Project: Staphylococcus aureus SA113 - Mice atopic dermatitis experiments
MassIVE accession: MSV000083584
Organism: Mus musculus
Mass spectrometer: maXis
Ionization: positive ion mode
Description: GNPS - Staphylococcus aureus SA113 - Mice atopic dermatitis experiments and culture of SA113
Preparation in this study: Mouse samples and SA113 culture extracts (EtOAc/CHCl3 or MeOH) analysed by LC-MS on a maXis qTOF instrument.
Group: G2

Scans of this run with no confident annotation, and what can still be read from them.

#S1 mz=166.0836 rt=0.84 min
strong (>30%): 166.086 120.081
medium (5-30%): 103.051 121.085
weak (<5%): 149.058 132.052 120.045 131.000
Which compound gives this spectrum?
[M+H]+ of C9H11NO2; best candidate, uncertain: Phenylalanine, NC(Cc1ccccc1)C(=O)O. (p = 0.62).
Structure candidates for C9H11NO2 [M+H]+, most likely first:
  0.62 Phenylalanine, NC(Cc1ccccc1)C(=O)O
  0.38 something else

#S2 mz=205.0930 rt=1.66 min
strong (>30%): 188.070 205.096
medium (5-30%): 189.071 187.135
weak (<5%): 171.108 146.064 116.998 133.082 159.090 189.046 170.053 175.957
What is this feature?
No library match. Tentative formulas, best first: C9H12F3N2+, score 0.30. Losses from the precursor: NH3 to 188.070.

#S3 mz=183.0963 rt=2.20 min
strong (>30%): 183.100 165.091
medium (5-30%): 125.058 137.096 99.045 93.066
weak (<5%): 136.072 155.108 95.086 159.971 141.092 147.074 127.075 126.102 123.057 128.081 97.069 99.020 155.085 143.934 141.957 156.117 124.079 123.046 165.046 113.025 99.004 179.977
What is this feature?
Best ion formula, uncertain: C6H11N6O+. A better scan would help confirm this.

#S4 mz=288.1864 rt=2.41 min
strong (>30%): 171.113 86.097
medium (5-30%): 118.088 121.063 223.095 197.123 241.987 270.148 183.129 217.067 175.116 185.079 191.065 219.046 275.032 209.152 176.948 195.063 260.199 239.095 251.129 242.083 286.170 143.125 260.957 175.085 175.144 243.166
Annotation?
Likely formula C13H25N3O4 ([M+H]+, ion C13H26N3O4+). A better scan would help confirm this. (p = 0.87)

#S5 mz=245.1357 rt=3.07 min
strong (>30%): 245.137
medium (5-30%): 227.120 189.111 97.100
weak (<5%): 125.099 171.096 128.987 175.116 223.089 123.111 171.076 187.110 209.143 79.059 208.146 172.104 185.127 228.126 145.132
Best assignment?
The ion is C12H21O5+. A better scan would help confirm this.

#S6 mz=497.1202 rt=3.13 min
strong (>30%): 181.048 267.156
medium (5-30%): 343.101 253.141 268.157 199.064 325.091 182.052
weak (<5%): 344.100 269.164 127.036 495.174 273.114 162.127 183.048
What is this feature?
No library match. Tentative formulas, best first: C21H25N2O10S+, score 0.08.

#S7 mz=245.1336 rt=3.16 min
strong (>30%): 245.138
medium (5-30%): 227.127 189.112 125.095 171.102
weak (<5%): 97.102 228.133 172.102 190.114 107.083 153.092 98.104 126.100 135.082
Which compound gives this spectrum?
The ion is C12H21O5+. (p = 0.96)

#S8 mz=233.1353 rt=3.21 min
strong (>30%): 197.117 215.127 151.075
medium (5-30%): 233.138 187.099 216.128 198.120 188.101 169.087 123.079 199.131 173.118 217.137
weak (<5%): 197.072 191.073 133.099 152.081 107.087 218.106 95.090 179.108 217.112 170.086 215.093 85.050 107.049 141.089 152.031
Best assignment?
Likely formula C11H20O5 ([M+H]+, ion C11H21O5+). (p = 0.78)

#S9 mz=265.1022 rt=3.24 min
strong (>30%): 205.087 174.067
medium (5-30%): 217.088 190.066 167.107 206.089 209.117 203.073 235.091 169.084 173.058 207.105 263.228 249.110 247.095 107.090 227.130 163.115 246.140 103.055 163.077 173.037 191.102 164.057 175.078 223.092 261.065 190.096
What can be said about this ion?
The ion is C14H17O5+. A better scan would help confirm this. (p = 0.96)

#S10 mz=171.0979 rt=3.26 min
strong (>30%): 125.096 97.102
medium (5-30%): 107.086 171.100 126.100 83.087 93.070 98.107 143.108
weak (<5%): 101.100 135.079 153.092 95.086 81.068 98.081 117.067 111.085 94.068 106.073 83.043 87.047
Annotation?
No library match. No formula scored well. Low-mass fragments fit 83.087 C6H11+.

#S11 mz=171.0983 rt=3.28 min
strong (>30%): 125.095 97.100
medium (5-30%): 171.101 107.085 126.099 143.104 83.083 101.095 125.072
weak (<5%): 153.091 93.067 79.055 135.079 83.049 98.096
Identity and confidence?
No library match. No formula scored well. Losses from the precursor: CO to 143.104, CH2O2 to 125.095, C2H2O3 to 97.100.

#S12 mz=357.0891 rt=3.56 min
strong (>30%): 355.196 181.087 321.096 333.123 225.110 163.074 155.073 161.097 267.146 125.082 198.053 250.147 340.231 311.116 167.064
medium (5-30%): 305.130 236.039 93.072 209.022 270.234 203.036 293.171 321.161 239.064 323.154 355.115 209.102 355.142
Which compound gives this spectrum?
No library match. No formula scored well. Low-mass fragments fit 93.072 C7H9+.

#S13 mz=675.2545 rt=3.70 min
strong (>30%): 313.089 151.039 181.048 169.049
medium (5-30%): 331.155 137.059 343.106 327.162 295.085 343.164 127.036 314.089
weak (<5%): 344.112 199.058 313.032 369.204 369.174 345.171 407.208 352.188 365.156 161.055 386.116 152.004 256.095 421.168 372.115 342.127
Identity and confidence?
[M+H]+ of C34H42O14; a weak lead is COc1cc(CC(CO)C(CO)Cc2ccc(OC3OC(COC(=O)c4ccc(O)c(OC)c4)C(O)C(O)C3O)c(OC)c2)ccc1O or something close to it. (p = 0.55).
Structure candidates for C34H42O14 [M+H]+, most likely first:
  0.55 COc1cc(CC(CO)C(CO)Cc2ccc(OC3OC(COC(=O)c4ccc(O)c(OC)c4)C(O)C(O)C3O)c(OC)c2)ccc1O
  0.45 something else

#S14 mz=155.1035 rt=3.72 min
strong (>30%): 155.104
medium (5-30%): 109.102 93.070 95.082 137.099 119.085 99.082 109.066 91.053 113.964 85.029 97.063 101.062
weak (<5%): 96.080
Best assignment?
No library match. No formula scored well. Losses from the precursor: 2 H2O to 119.085.

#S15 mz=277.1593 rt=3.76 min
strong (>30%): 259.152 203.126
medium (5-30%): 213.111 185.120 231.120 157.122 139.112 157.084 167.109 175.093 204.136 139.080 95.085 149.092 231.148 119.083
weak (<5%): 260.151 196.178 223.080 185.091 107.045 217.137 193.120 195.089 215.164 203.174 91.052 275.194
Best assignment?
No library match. No formula scored well. Losses from the precursor: H2O to 259.152, C2H6O to 231.120.

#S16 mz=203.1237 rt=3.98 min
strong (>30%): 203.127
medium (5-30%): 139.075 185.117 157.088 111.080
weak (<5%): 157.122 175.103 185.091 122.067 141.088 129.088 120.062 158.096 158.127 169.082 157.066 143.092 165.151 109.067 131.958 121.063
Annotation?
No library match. No formula scored well. Losses from the precursor: CH2O2 to 157.122. Low-mass fragments fit 143.092 C5H11N4O+.

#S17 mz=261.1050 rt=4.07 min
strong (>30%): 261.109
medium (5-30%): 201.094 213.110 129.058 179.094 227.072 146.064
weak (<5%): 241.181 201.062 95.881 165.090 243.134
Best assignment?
Best ion formula, uncertain: C13H18NaO4+. Another ion of the same compound would help confirm this.

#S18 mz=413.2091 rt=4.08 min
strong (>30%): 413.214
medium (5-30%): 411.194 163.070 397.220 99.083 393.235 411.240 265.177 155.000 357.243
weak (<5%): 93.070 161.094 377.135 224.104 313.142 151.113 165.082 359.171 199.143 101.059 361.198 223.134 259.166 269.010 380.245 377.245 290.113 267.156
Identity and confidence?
The ion is C19H34NaO8+. Another ion of the same compound would help confirm this.

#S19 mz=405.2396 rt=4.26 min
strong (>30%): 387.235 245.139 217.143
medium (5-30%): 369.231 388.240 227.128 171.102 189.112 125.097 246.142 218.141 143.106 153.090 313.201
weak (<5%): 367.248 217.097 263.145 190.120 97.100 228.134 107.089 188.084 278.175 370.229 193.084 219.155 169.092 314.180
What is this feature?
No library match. Tentative formulas, best first: C19H37N2O5S+, score 0.14. Losses from the precursor: H2O to 387.235.
